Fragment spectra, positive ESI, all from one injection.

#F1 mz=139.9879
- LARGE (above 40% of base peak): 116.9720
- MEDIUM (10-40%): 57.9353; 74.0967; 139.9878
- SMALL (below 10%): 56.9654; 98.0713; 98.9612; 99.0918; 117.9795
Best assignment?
Reads as nickel adduct ion (NiC4H6N2+). Estimated probability 0.60. It comes off at 16.9 min.

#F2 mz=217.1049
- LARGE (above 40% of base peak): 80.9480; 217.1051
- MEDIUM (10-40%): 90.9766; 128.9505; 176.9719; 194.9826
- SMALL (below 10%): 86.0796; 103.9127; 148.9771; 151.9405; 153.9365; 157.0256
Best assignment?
Reads as inorganic or metal-containing ion. Estimated probability 0.80. It comes off at 16.8 min.

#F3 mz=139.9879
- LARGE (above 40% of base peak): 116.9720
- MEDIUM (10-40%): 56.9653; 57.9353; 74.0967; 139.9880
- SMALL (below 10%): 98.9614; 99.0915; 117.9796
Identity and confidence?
Reads as nickel adduct ion (NiC4H6N2+). Estimated probability 0.60. It comes off at 16.7 min.

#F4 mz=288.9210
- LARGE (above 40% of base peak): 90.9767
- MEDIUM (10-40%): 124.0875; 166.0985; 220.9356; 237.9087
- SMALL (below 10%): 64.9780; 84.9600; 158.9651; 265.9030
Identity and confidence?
Reads as inorganic or metal-containing ion. Estimated probability 0.80. It comes off at 16.9 min.

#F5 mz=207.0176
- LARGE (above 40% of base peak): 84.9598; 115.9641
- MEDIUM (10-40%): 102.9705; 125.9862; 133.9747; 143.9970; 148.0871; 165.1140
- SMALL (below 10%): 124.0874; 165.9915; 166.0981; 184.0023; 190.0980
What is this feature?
Reads as inorganic or metal-containing ion. Estimated probability 0.80. It comes off at 16.9 min.

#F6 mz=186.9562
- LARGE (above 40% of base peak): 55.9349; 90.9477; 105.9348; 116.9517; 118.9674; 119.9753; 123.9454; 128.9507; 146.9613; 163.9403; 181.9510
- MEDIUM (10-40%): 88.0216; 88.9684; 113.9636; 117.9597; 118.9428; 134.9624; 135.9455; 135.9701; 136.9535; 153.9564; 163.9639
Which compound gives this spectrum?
Reads as inorganic or metal-containing ion. Estimated probability 0.80. It comes off at 16.7 min.

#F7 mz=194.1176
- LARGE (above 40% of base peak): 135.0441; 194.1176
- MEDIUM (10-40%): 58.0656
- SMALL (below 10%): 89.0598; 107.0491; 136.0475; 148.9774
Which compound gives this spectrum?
Tentatively (4-carboxyphenyl)methyl-trimethylazanium, C[N+](C)(C)Cc1ccc(C(=O)O)cc1 (C11H16NO2, [M]+). Estimated probability 0.58. It comes off at 16.8 min.
Assigned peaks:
58.0656: C3H8N+
107.0491: C7H7O+ (loss of C4H9NO)
135.0441: C8H7O2+ (loss of C3H9N)
194.1176: C11H16NO2+ (precursor)
Candidates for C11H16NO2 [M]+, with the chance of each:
(4-carboxyphenyl)methyl-trimethylazanium, C[N+](C)(C)Cc1ccc(C(=O)O)cc1: 0.58
(3-carboxyphenyl)methyl-trimethylazanium, C[N+](C)(C)Cc1cccc(C(=O)O)c1: 0.06
none of these: 0.36

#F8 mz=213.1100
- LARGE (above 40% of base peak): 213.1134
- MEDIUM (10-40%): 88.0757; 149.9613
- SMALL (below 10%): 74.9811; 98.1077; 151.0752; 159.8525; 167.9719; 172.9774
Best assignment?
Reads as inorganic or metal-containing ion. This scan alone may not settle the call. Estimated probability 0.78. It comes off at 16.7 min.

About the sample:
Mass spectrometer: Q-Exactive plus
Run type: blank
Dataset: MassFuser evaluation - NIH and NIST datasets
